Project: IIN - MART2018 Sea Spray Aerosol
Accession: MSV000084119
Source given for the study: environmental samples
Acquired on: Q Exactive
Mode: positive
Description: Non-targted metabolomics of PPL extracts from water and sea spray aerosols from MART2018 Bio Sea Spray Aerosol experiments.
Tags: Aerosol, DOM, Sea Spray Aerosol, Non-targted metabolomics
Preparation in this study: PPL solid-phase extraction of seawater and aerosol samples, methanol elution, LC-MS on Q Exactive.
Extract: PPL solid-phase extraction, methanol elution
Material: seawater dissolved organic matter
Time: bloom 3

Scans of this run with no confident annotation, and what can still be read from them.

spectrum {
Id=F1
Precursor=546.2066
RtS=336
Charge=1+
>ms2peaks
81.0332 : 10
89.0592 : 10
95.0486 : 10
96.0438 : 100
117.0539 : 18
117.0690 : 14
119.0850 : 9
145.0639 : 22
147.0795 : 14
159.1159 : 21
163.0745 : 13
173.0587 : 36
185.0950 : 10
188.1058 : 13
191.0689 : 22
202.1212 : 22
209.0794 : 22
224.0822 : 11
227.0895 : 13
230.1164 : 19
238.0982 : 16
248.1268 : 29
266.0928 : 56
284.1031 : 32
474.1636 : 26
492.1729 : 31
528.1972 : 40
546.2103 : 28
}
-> Formula candidates: C29H33NNaO8+ (score 0.48, explains 96%); C24H37NO11P+ (score 0.44, explains 100%). Losses from the precursor: H2O to 528.1972. By mass alone: 159.1159 C12H15+, 119.0850 C9H11+, 117.0690 C9H9+, 117.0539 C5H9O3+, 96.0438 C5H6NO+, 95.0486 C6H7O+, 89.0592 C4H9O2+, 81.0332 C5H5O+.

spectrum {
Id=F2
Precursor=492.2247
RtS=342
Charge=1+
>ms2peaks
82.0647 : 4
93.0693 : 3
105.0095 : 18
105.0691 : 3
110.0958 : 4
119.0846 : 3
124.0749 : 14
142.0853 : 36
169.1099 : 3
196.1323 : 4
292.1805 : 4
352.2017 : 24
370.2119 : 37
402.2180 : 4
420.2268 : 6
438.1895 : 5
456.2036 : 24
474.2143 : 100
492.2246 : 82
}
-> Losses from the precursor: H2O to 474.2143, 2 H2O to 456.2036. By mass alone: 142.0853 C7H12NO2+, 124.0749 C7H10NO+.

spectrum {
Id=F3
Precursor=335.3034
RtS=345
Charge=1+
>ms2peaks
84.0803 : 8 [C5H10N+]
86.0959 : 13 [C5H12N+]
98.0958 : 6 [C6H12N+]
105.0691 : 6 [C8H9+]
107.0847 : 5 [C8H11+]
109.0641 : 5 [C7H9O+]
112.0749 : 13 [C6H10NO+]
114.0906 : 21 [C6H12NO+]
131.1170 : 100 [C6H15N2O+]
143.1169 : 18 [C7H15N2O+]
161.0951 : 5 [C11H13O+]
187.1108 : 5
197.1633 : 22 [C11H21N2O+]
199.1790 : 29 [C11H23N2O+]
211.1789 : 6 [C12H23N2O+]
229.1211 : 7
243.1360 : 6
257.1133 : 6
265.2255 : 17 [C16H29N2O+ (loss of C5H10)]
267.2413 : 57 [C16H31N2O+ (loss of C5H8)]
271.1314 : 9
271.1674 : 6
289.1419 : 8
299.1261 : 6
299.1622 : 6
317.1367 : 12
317.1733 : 12
335.3040 : 65 [C21H39N2O+ (precursor)]
}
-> C21H39N2O+; most likely C21H38N2O as [M+H]+. No structure assigned.
Candidates for C21H38N2O [M+H]+, with the chance of each: CC(=O)NCCCCN(CC=C(C)C)CC=C(C)CCC=C(C)C (in silico) 15% | not listed 85%

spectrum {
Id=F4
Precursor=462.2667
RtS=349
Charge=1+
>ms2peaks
89.0591 : 71 [C4H9O2+]
113.0588 : 8 [C6H9O2+]
121.0640 : 9 [C8H9O+]
133.0639 : 17 [C9H9O+]
133.0850 : 46 [C6H13O3+]
145.0638 : 11 [C10H9O+]
147.0794 : 13 [C10H11O+]
159.0794 : 11 [C11H11O+]
161.0949 : 9 [C11H13O+]
173.0950 : 27 [C12H13O+]
187.1105 : 80 [C13H15O+]
189.0899 : 10 [C12H13O2+]
189.1259 : 13 [C13H17O+]
200.0818 : 11 [C13H12O2+•]
215.1054 : 49 [C14H15O2+]
231.1363 : 9 [C15H19O2+]
233.1157 : 25 [C14H17O3+]
233.1512 : 10 [C15H21O2+]
259.1311 : 27
277.1417 : 50
303.1573 : 15
321.1675 : 48
323.1833 : 8
347.1831 : 22 [C20H27O5+]
365.1937 : 22 [C20H29O6+ (loss of C2H11NO3)]
383.2408 : 18 [C21H35O6+ (loss of CH5NO3)]
409.2196 : 100 [C22H33O7+ (loss of 2 H2O + NH3)]
427.2301 : 36 [C22H35O8+ (loss of H2O + NH3)]
}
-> Best ion formula, uncertain: C22H40NO9+.

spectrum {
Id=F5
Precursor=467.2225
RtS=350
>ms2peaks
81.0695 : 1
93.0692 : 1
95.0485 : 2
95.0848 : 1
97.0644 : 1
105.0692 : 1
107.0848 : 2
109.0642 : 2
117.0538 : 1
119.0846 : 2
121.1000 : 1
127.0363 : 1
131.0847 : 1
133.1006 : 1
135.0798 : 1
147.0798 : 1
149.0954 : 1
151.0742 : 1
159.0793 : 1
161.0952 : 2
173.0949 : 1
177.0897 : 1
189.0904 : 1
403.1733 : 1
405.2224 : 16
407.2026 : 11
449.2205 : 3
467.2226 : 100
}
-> Losses from the precursor: C2H4O2 to 407.2026. By mass alone: 149.0954 C10H13O+, 135.0798 C9H11O+, 133.1006 C10H13+, 131.0847 C10H11+, 121.1000 C9H13+, 119.0846 C9H11+, 117.0538 C5H9O3+, 109.0642 C7H9O+, 107.0848 C8H11+, 105.0692 C8H9+, 97.0644 C6H9O+, 95.0848 C7H11+, 95.0485 C6H7O+, 93.0692 C7H9+, 81.0695 C6H9+.

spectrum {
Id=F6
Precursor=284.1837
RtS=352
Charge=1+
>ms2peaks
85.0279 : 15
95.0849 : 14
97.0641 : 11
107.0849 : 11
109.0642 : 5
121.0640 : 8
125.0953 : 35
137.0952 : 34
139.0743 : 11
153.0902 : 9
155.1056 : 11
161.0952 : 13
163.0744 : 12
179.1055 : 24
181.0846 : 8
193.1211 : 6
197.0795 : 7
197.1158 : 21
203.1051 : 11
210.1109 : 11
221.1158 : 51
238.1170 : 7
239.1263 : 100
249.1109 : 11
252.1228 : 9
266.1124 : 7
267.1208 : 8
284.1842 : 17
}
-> Formula candidates: C15H26NO4+ (score 0.88, explains 84%). Under C15H26NO4+: peaks explained: 239.1263 C13H19O4+, 221.1158 C13H17O3+, 210.1109 C11H16NO3+, 203.1051 C13H15O2+, 197.1158 C11H17O3+, 197.0795 C10H13O4+, 193.1211 C12H17O2+, 181.0846 C10H13O3+, 179.1055 C11H15O2+, 155.1056 C9H15O2+, 153.0902 C9H13O2+, 139.0743 C8H11O2+, 137.0952 C9H13O+, 125.0953 C8H13O+, 121.0640 C8H9O+, 109.0642 C7H9O+, 107.0849 C8H11+, 97.0641 C6H9O+, 95.0849 C7H11+, 85.0279 C4H5O2+. Losses from the precursor: C2H7N to 239.1263.

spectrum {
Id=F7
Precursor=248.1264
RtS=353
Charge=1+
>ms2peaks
83.0851 : 25 [C6H11+ (piece *C1CCCCC1)]
100.1113 : 18 [C6H14N+ (piece *NC1CCCCC1)]
130.0278 : 7
148.0382 : 100 [C8H6NO2+]
149.0223 : 71 [C8H5O3+ (piece *C(=O)c1ccccc1C(=O)O)]
230.1160 : 33 [C14H16NO2+ (loss of H2O)]
248.1261 : 16 [C14H18NO3+ (precursor)]
}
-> Likely 2-(cyclohexylcarbamoyl)benzoic acid, O=C(O)c1ccccc1C(=O)NC1CCCCC1 (C14H17NO3, [M+H]+). Class: Benzene and substituted derivatives.
Candidates for C14H17NO3 [M+H]+, with the chance of each: 2-(cyclohexylcarbamoyl)benzoic acid, O=C(O)c1ccccc1C(=O)NC1CCCCC1 76% | not listed 24%

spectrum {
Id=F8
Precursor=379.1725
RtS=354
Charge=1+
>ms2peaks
81.0694 : 18 [C6H9+]
95.0484 : 18 [C6H7O+]
95.0850 : 19 [C7H11+]
107.0848 : 21 [C8H11+]
109.0641 : 20 [C7H9O+]
119.0848 : 21 [C9H11+]
135.0793 : 19 [C9H11O+]
145.1002 : 21 [C11H13+]
158.0802 : 50
161.0951 : 19 [C11H13O+]
171.1152 : 21 [C13H15+]
173.0948 : 18 [C12H13O+]
175.1068 : 85
187.1092 : 27
241.1209 : 19 [C16H17O2+]
241.1544 : 23
243.1691 : 18
255.1364 : 21 [C17H19O2+]
269.1512 : 21 [C18H21O2+]
287.1263 : 19 [C17H19O4+ (loss of C3H8O3)]
297.1466 : 32 [C19H21O3+ (loss of CH6O4)]
301.1415 : 23 [C18H21O4+ (loss of C2H6O3)]
311.2306 : 35
315.1573 : 40 [C19H23O4+ (loss of CH2O2 + H2O)]
333.1679 : 27 [C19H25O5+ (loss of CH2O2)]
343.1520 : 35 [C20H23O5+ (loss of 2 H2O)]
361.1626 : 51 [C20H25O6+ (loss of H2O)]
379.1712 : 100 [C20H27O7+ (precursor)]
}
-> C20H27O7+; most likely C20H26O7 as [M+H]+. No structure assigned.

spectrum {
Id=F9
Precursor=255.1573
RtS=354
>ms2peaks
93.0693 : 16 [C7H9+]
97.0641 : 10 [C6H9O+]
107.0848 : 21 [C8H11+]
111.0797 : 10 [C7H11O+]
117.0691 : 9 [C9H9+]
121.0640 : 17 [C8H9O+]
121.1003 : 12 [C9H13+]
125.0589 : 10 [C7H9O2+]
135.0795 : 36 [C9H11O+]
145.0639 : 9
145.1003 : 10 [C11H13+]
149.0953 : 10 [C10H13O+]
153.0899 : 9 [C9H13O2+]
159.1157 : 9 [C12H15+ (loss of C2H8O4)]
163.0743 : 47
163.1107 : 9 [C11H15O+ (loss of C3H8O3)]
171.1005 : 10 [C9H15O3+ (loss of C5H8O)]
173.1314 : 16 [C13H17+ (loss of CH6O4)]
177.0899 : 15 [C11H13O2+ (loss of C3H10O2)]
181.0848 : 27 [C10H13O3+ (loss of C4H10O)]
181.1207 : 10 [C11H17O2+ (loss of C3H6O2)]
191.0690 : 39
191.1416 : 14 [C13H19O+ (loss of CH2O2 + H2O)]
195.1002 : 39 [C11H15O3+ (loss of C3H8O)]
219.1366 : 37 [C14H19O2+ (loss of 2 H2O)]
223.0950 : 100
237.1470 : 19 [C14H21O3+ (loss of H2O)]
255.1567 : 31 [C14H23O4+ (precursor)]
}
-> C14H23O4+; most likely C14H22O4 as [M+H]+. No structure assigned.

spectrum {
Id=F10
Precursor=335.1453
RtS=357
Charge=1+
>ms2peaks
95.0485 : 5 [C6H7O+]
99.0433 : 5 [C5H7O2+]
105.0691 : 4 [C8H9+]
107.0847 : 5 [C8H11+]
109.0640 : 5 [C7H9O+]
119.0847 : 6 [C9H11+]
121.1003 : 4 [C9H13+]
145.1002 : 5 [C11H13+]
149.0951 : 6 [C10H13O+]
157.1004 : 5 [C12H13+]
159.1157 : 5 [C12H15+]
161.0950 : 5 [C11H13O+]
171.1157 : 5 [C13H15+]
173.0950 : 5 [C12H13O+]
187.1102 : 5 [C13H15O+]
215.1052 : 5 [C14H15O2+]
229.1208 : 6 [C15H17O2+]
243.1364 : 7 [C16H19O2+ (loss of C2H4O4)]
257.1149 : 5 [C16H17O3+ (loss of C2H6O3)]
271.1314 : 8 [C17H19O3+ (loss of CH2O2 + H2O)]
271.1674 : 5
275.1266 : 6 [C16H19O4+ (loss of C2H4O2)]
289.1418 : 11 [C17H21O4+ (loss of CH2O2)]
299.1262 : 5 [C18H19O4+ (loss of 2 H2O)]
299.1623 : 6
317.1365 : 10 [C18H21O5+ (loss of H2O)]
317.1732 : 10
335.1450 : 100 [C18H23O6+ (precursor)]
}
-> C18H23O6+; most likely C18H22O6 as [M+H]+. No structure assigned.

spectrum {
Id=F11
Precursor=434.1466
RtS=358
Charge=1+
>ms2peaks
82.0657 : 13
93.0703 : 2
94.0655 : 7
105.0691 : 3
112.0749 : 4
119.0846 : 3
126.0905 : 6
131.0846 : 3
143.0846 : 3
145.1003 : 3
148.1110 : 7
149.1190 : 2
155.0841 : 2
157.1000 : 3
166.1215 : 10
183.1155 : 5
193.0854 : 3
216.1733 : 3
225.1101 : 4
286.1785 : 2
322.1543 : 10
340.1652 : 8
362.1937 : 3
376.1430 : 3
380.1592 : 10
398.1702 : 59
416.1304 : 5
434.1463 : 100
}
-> Losses from the precursor: HCl to 398.1702. By mass alone: 166.1215 C10H16NO+, 157.1000 C12H13+, 148.1110 C10H14N+, 145.1003 C11H13+, 131.0846 C10H11+, 126.0905 C7H12NO+, 119.0846 C9H11+, 112.0749 C6H10NO+, 105.0691 C8H9+.

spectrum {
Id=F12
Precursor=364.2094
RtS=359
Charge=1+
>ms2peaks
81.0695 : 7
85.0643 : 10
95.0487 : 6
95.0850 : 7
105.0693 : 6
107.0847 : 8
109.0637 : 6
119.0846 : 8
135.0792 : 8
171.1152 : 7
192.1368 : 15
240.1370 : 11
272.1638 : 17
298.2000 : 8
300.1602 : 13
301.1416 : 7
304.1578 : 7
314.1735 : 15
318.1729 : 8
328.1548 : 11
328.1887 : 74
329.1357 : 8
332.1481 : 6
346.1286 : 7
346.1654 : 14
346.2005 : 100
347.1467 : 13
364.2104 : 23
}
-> C20H30NO5+; most likely C20H29NO5 as [M+H]+. No structure assigned.

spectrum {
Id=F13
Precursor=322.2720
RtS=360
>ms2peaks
84.0804 : 17 [C5H10N+]
85.0643 : 16 [C5H9O+]
98.0594 : 3 [C5H8NO+]
100.0750 : 6 [C5H10NO+]
101.0590 : 19 [C5H9O2+]
112.0749 : 9 [C6H10NO+]
116.0698 : 10 [C5H10NO2+]
118.0854 : 48 [C5H12NO2+]
119.0845 : 3 [C9H11+]
130.0853 : 32 [C6H12NO2+]
133.1001 : 3 [C10H13+]
166.1579 : 10 [C11H20N+]
177.0898 : 4 [C11H13O2+]
184.1320 : 45 [C10H18NO2+]
186.1477 : 30 [C10H20NO2+]
198.1477 : 17 [C11H20NO2+]
252.1941 : 36 [C15H26NO2+ (loss of C5H10)]
254.2098 : 67 [C15H28NO2+ (loss of C5H8)]
262.1438 : 6
276.1601 : 6
286.1453 : 5
290.1013 : 4
290.1376 : 5
304.1186 : 5
304.1539 : 26
304.1905 : 6
304.2255 : 19
322.2723 : 100 [C20H36NO2+ (precursor)]
}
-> C20H36NO2+; most likely C20H35NO2 as [M+H]+. No structure assigned.

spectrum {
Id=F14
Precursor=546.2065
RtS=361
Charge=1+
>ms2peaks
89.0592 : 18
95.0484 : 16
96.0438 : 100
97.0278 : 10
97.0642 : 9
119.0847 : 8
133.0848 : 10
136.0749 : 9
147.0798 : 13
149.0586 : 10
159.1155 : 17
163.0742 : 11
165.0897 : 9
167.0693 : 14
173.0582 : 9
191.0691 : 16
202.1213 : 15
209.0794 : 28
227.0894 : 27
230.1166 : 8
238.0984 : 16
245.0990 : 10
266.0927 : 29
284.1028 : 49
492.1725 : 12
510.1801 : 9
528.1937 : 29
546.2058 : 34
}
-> By mass alone: 167.0693 C9H11O3+, 159.1155 C12H15+, 136.0749 C8H10NO+, 133.0848 C6H13O3+, 119.0847 C9H11+, 97.0642 C6H9O+, 97.0278 C5H5O2+, 96.0438 C5H6NO+, 95.0484 C6H7O+, 89.0592 C4H9O2+.

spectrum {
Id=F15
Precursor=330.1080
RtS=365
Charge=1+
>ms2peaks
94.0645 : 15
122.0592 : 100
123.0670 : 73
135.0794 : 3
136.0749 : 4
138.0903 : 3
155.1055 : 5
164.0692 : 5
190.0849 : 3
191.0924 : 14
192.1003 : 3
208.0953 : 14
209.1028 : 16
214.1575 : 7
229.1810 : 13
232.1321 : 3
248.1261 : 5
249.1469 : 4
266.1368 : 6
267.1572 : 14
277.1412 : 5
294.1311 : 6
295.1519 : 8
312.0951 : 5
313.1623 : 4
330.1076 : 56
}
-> Formula candidates: C14H21NO6P+ (score 0.81, explains 66%). Top candidate: [M+H]+ of C14H20NO6P. Under C14H21NO6P+: fragment formulas: 248.1261 C14H18NO3+, 208.0953 C11H14NO3+, 164.0692 C9H10NO2+, 155.1055 C9H15O2+, 136.0749 C8H10NO+, 122.0592 C7H8NO+, 94.0645 C6H8N+.

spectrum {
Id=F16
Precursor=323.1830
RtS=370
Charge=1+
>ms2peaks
97.0641 : 20 [C6H9O+]
109.0641 : 21 [C7H9O+]
109.1004 : 28 [C8H13+]
137.0588 : 26 [C8H9O2+]
151.0743 : 42 [C9H11O2+]
157.1001 : 21 [C12H13+]
161.0949 : 23 [C11H13O+]
175.1106 : 22 [C12H15O+]
189.1260 : 22 [C13H17O+]
203.1053 : 28 [C13H15O2+]
217.0482 : 26
217.1209 : 29 [C14H17O2+]
231.1360 : 22 [C15H19O2+ (loss of C3H8O3)]
235.0584 : 40
235.1313 : 79 [C14H19O3+ (loss of C4H8O2)]
245.1156 : 21 [C15H17O3+ (loss of C3H10O2)]
259.0580 : 38
259.1316 : 28 [C16H19O3+ (loss of C2H8O2)]
277.0689 : 100
277.1418 : 27 [C16H21O4+ (loss of C2H6O)]
287.1264 : 22
287.1623 : 26 [C18H23O3+ (loss of 2 H2O)]
291.0847 : 27
305.1363 : 46
305.1728 : 46 [C18H25O4+ (loss of H2O)]
305.2095 : 94
309.0952 : 23
323.1824 : 97 [C18H27O5+ (precursor)]
}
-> Best ion formula, uncertain: C18H27O5+.

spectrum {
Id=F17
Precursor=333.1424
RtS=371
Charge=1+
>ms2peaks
93.0693 : 9 [C7H9+]
105.0691 : 10 [C8H9+]
107.0848 : 10 [C8H11+]
109.0641 : 10 [C7H9O+]
109.1003 : 10 [C8H13+]
119.0846 : 10 [C9H11+]
123.0797 : 9 [C8H11O+]
133.1002 : 10 [C10H13+]
135.0794 : 9 [C9H11O+]
145.1002 : 10 [C11H13+]
147.0794 : 8 [C10H11O+]
157.1001 : 9 [C12H13+]
159.1158 : 8 [C12H15+]
167.1056 : 10 [C10H15O2+]
171.1152 : 9 [C13H15+]
195.0618 : 12
213.1257 : 8 [C15H17O+]
217.0843 : 9 [C13H13O3+]
255.1356 : 9
269.1518 : 13
273.1202 : 17
277.1056 : 15 [C15H17O5+ (loss of C2H4N2)]
287.1623 : 16
297.1467 : 11
301.1163 : 100 [C16H17N2O4+ (loss of CH4O)]
315.1204 : 9
315.1571 : 35
315.1937 : 9
}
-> C17H21N2O5+; most likely C17H20N2O5 as [M+H]+. No structure assigned. A better scan would help confirm this.

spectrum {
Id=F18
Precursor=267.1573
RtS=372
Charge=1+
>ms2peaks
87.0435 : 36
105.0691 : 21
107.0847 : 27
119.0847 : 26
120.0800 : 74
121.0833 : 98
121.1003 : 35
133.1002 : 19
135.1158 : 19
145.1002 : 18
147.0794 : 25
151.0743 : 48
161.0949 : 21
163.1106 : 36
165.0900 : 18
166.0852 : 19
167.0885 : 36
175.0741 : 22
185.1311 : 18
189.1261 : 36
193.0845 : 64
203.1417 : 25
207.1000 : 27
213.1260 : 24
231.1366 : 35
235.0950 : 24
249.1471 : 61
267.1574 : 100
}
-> Losses from the precursor: H2O to 249.1471, 2 H2O to 231.1366, CH2O2 + H2O to 203.1417, C6H10O4 to 121.1003. By mass alone: 165.0900 C10H13O2+, 163.1106 C11H15O+, 151.0743 C9H11O2+, 145.1002 C11H13+, 135.1158 C10H15+, 133.1002 C10H13+, 121.1003 C9H13+, 120.0800 C8H10N+, 119.0847 C9H11+, 107.0847 C8H11+, 105.0691 C8H9+, 87.0435 C4H7O2+.

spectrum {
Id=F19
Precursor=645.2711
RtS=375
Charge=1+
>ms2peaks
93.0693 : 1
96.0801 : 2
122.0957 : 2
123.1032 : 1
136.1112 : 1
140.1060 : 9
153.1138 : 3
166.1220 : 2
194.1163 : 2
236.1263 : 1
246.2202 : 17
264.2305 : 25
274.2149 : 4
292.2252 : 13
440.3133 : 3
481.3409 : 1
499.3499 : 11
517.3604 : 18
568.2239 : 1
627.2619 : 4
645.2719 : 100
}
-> Losses from the precursor: H2O to 627.2619. By mass alone: 166.1220 C10H16NO+, 140.1060 C8H14NO+, 136.1112 C9H14N+, 122.0957 C8H12N+, 96.0801 C6H10N+.
